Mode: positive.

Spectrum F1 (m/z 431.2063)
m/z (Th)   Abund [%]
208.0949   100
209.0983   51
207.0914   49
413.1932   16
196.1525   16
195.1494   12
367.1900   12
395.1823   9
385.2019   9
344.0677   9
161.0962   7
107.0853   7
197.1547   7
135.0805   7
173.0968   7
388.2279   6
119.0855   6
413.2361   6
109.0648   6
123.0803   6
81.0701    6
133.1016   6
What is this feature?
Fragment formulas: 385.2019 C23H29O5+, 367.1900 C23H27O4+. Likely formula C24H30O7 ([M+H]+, ion C24H31O7+). Retention 454 s.

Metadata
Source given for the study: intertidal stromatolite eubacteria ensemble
Instrument: Q Exactive
Run details: material: pool water (dissolved organic matter); method: C18 reverse phase, positive ESI, Q Exactive; setting: stromatolite barrage pool; site: S1
Dataset: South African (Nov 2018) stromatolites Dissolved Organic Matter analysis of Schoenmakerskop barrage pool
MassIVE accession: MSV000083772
